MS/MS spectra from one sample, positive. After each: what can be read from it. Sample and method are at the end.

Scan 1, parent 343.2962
strong (>30%): 240.2329 [C15H30NO+]
medium (5-30%): 111.0771 146.0386 163.0777 231.7795 241.2349 287.1071 319.3225 322.2285 331.2247 341.2597
weak (<5%): 129.0556 [C6H9O3+] 139.0187 141.0702 [C11H9+] 147.0679 166.0720 239.1879 268.0471 270.0583 274.0382 281.0985 281.2599 [C17H33N2O+ (loss of C2H6O2)] 282.2004 305.2085 321.0462 324.1597 327.1991 341.0854
Result: Tentative composition C19H39N2O3+. RT 901 s.

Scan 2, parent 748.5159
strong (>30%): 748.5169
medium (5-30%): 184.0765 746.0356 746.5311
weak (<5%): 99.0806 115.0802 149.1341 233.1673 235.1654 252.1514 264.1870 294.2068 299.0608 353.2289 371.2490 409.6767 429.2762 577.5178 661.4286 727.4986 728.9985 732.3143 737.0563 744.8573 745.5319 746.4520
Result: Tentative composition C39H75NO10P+. RT 751 s.

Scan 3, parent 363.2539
strong (>30%): 149.0236 [C8H5O3+]
medium (5-30%): 99.1146 117.0240 133.0851 150.0260 150.9711 183.0875 191.0943 219.0553 240.1175 243.0901 259.0212 265.1439 [C15H21O4+ (loss of C7H14)] 293.0096 301.1316 310.0642 311.0155 326.2354 328.0539 339.1214 341.2324 360.3600 361.1281 361.1616 361.1899 361.2295 361.3701 363.2534 [C22H35O4+ precursor]
Result: Tentative composition C22H35O4+. RT 901 s.

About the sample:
Instrument: maXis
Study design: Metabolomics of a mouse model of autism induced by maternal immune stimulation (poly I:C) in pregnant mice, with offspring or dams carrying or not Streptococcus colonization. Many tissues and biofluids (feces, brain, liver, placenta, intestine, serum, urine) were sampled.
Run type: blank
Study: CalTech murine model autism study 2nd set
